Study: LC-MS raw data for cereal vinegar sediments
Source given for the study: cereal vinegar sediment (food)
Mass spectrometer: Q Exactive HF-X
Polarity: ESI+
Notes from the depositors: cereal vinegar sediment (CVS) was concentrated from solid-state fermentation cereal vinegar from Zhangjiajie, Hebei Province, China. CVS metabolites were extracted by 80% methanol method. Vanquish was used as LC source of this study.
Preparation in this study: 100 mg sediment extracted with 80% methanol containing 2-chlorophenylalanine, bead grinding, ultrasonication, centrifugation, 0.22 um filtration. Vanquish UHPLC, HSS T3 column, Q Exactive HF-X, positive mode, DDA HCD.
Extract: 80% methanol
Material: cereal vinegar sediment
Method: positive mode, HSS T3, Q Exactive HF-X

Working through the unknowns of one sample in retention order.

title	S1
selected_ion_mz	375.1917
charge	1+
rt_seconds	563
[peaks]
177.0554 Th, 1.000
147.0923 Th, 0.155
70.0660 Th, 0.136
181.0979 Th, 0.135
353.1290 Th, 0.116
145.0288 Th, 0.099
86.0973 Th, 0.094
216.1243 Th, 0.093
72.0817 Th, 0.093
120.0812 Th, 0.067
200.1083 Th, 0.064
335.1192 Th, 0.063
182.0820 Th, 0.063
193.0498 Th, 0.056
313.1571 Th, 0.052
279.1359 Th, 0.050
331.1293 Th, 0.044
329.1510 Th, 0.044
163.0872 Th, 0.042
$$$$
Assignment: By mass alone: 147.0923 C9H11N2+, 120.0812 C8H10N+, 86.0973 C5H12N+, 70.0660 C4H8N+. Candidate ion formulas, none certain: C20H27N2O5+ (82% of fragment height). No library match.

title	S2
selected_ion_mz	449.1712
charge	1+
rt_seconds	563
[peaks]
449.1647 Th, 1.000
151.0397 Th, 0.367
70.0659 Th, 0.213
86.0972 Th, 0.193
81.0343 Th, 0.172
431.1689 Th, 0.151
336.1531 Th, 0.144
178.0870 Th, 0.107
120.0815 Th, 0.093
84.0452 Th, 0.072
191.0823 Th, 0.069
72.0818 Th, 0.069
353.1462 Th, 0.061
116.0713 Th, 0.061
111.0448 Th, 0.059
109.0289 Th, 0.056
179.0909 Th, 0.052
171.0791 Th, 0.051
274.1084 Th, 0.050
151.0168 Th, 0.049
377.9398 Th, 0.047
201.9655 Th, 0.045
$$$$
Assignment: By mass alone: 120.0815 C8H10N+, 116.0713 C5H10NO2+, 111.0448 C6H7O2+, 109.0289 C6H5O2+, 86.0972 C5H12N+, 84.0452 C4H6NO+, 81.0343 C5H5O+, 70.0659 C4H8N+. No confident formula. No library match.

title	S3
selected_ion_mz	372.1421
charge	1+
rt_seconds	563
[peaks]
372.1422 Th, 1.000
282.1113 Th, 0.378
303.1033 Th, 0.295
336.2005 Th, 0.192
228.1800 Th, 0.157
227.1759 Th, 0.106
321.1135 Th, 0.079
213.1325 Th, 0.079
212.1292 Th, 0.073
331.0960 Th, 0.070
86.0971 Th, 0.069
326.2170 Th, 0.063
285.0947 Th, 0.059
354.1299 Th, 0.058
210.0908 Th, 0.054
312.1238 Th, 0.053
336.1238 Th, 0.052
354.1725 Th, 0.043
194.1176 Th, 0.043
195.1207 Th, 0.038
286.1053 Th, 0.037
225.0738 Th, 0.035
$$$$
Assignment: The ion is C18H23NNaO6+. Another ion of the same compound would help confirm this.

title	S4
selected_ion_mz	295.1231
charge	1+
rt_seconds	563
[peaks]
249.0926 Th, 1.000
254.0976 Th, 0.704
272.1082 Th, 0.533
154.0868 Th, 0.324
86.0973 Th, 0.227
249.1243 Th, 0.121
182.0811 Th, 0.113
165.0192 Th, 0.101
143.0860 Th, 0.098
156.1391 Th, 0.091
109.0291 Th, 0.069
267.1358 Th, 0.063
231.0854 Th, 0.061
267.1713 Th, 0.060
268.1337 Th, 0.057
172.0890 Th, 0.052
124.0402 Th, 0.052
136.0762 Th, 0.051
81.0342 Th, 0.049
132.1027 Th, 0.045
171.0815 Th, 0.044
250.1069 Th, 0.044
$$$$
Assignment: By mass alone: 156.1391 C9H18NO+, 154.0868 C8H12NO2+, 143.0860 C11H11+, 136.0762 C8H10NO+, 124.0402 C6H6NO2+, 109.0291 C6H5O2+, 86.0973 C5H12N+. No confident formula. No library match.

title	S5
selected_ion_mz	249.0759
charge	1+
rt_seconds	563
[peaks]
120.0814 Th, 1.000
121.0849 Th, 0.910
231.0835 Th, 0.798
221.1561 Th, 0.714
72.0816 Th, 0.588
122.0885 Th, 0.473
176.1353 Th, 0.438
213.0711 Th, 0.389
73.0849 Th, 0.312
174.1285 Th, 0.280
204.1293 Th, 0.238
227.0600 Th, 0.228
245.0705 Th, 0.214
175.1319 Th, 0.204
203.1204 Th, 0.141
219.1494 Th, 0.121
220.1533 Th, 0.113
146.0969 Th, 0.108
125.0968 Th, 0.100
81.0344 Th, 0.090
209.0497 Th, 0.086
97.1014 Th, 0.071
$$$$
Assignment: By mass alone: 125.0968 C8H13O+, 81.0344 C5H5O+, 72.0816 C4H10N+. No confident formula. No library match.

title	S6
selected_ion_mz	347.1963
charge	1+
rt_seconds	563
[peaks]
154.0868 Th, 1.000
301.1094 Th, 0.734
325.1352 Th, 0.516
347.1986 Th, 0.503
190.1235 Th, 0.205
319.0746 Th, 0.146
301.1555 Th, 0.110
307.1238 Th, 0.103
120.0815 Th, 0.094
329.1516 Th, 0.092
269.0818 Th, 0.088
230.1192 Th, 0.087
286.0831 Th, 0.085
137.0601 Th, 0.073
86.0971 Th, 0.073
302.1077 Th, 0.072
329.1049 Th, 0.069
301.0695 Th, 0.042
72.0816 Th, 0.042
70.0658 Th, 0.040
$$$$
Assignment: Ion C19H27N2O4+, likely [M+H]+ of C19H26N2O4; structure open.

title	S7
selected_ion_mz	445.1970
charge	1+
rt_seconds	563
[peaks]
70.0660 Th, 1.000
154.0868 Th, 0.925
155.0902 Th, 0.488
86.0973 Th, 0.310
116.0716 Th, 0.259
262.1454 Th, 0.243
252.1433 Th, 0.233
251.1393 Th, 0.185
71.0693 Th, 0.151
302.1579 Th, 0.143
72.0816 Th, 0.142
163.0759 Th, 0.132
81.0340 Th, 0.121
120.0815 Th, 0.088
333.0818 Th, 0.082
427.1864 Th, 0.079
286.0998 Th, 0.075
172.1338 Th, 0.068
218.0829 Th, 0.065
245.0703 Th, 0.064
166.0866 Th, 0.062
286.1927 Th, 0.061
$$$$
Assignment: By mass alone: 172.1338 C9H18NO2+, 154.0868 C8H12NO2+, 120.0815 C8H10N+, 116.0716 C5H10NO2+, 86.0973 C5H12N+, 81.0340 C5H5O+, 72.0816 C4H10N+, 70.0660 C4H8N+. No confident formula. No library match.

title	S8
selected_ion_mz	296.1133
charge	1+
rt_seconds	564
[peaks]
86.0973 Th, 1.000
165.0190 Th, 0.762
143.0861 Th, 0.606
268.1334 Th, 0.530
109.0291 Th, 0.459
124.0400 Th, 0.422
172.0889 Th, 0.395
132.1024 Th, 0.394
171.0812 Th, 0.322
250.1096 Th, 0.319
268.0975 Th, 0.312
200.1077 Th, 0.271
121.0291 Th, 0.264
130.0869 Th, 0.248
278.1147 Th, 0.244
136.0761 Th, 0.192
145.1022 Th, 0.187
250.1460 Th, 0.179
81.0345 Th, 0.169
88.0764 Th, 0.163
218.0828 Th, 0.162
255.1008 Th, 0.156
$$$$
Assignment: Ion C14H18NO6+, likely [M+H]+ of C14H17NO6; structure open.
Annotated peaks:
  218.0828 C12H12NO3+ (C2H6O3 lost)
  200.1077 C13H14NO+ (CH4O5 lost)
  172.0889 C12H12O+•
  171.0812 C12H11O+ (C2H7NO5 lost)
  165.0190 C8H5O4+ (C6H13NO2 lost)
  145.1022 C11H13+ (C3H5NO6 lost)
  143.0861 C11H11+ (C3H7NO6 lost)
  136.0761 C8H10NO+ (C6H8O5 lost)
  132.1024 C6H14NO2+ (C8H4O4 lost)
  130.0869 C6H12NO2+ (C8H6O4 lost)
  124.0400 C6H6NO2+ (C8H12O4 lost)
  121.0291 C7H5O2+ (C7H13NO4 lost)
  109.0291 C6H5O2+ (C8H13NO4 lost)
  88.0764 C4H10NO+
  86.0973 C5H12N+
  81.0345 C5H5O+

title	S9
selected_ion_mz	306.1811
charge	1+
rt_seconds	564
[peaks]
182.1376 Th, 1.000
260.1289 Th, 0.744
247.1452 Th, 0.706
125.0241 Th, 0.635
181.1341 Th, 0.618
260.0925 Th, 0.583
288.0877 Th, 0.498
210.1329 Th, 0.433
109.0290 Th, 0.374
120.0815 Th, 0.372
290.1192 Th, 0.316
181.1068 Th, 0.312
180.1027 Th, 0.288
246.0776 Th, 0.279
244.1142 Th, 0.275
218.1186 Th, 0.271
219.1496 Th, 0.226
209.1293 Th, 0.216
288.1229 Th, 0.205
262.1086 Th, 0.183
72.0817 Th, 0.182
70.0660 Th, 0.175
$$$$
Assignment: Ion formula probably C16H24N3O3+. Another ion of the same compound would help confirm this.
Annotated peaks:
  260.1289 C15H18NO3+ (CH6N2 lost)
  247.1452 C14H19N2O2+ (C2H5NO lost)
  219.1496 C13H19N2O+ (C3H5NO2 lost)
  218.1186 C13H16NO2+ (C3H8N2O lost)
  209.1293 C11H17N2O2+ (C5H7NO lost)
  181.1341 C10H17N2O+ (C6H7NO2 lost)
  180.1027 C10H14NO2+ (C6H10N2O lost)
  125.0241 C6H5O3+ (C10H19N3 lost)
  120.0815 C8H10N+ (C8H14N2O3 lost)
  109.0290 C6H5O2+ (C10H19N3O lost)
  72.0817 C4H10N+
  70.0660 C4H8N+

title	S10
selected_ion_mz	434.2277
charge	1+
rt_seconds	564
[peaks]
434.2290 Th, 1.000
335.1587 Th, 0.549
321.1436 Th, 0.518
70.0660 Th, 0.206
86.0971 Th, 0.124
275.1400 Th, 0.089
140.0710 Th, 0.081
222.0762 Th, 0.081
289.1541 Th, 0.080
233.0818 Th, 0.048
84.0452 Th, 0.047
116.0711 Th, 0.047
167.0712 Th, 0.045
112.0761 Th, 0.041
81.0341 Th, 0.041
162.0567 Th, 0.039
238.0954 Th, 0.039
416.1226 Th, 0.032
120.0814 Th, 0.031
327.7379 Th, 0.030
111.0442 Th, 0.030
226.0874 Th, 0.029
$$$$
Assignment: By mass alone: 167.0712 C9H11O3+, 140.0710 C7H10NO2+, 120.0814 C8H10N+, 116.0711 C5H10NO2+, 112.0761 C6H10NO+, 111.0442 C6H7O2+, 86.0971 C5H12N+, 84.0452 C4H6NO+, 81.0341 C5H5O+, 70.0660 C4H8N+. No confident formula. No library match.

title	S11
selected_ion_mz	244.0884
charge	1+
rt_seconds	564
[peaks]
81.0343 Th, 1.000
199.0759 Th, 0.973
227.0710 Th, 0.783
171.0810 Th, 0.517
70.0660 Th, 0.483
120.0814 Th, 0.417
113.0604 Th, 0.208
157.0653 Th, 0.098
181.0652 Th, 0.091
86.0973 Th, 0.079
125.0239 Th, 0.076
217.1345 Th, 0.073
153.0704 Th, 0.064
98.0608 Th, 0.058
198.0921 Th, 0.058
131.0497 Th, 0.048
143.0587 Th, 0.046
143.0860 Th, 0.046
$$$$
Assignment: No confident formula. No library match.

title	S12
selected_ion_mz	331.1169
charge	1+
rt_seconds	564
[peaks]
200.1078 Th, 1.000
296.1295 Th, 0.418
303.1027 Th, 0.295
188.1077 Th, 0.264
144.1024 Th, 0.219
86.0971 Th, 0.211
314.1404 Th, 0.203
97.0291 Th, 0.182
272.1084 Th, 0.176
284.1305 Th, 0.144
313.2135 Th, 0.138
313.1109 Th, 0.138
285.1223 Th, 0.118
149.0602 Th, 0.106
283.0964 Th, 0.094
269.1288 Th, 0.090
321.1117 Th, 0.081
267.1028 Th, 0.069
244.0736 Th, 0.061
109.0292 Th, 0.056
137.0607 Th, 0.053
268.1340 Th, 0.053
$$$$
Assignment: Likely calcium adduct ion: CaC13H22N3O3Na+.

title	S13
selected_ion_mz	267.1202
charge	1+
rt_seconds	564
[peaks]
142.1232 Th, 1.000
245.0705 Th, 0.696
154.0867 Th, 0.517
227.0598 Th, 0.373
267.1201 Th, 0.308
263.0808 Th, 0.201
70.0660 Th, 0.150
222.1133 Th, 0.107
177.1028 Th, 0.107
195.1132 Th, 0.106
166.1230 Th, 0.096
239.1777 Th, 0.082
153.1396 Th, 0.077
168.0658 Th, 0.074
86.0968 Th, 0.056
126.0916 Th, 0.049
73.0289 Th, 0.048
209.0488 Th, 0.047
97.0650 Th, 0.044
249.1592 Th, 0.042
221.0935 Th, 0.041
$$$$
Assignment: By mass alone: 86.0968 C5H12N+, 70.0660 C4H8N+. No confident formula. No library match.

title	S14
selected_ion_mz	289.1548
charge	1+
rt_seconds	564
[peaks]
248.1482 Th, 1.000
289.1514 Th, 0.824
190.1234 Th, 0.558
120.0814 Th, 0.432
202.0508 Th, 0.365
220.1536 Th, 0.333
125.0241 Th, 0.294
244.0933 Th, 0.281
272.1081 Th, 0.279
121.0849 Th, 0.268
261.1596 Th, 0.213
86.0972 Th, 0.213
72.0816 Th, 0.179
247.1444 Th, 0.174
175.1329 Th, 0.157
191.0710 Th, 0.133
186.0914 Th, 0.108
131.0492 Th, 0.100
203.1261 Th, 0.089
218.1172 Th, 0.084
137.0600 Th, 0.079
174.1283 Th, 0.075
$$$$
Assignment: Mass differences fit C2H2O to 247.1444. By mass alone: 174.1283 C12H16N+, 125.0241 C6H5O3+, 120.0814 C8H10N+, 86.0972 C5H12N+, 72.0816 C4H10N+. No confident formula. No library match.

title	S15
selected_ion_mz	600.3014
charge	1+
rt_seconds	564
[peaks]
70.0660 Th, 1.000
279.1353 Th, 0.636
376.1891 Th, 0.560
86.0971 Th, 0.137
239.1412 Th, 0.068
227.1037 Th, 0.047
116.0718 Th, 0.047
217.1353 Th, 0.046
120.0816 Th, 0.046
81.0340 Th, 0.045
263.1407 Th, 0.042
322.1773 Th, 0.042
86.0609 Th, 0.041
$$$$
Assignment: By mass alone: 86.0971 C5H12N+, 70.0660 C4H8N+. No confident formula. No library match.
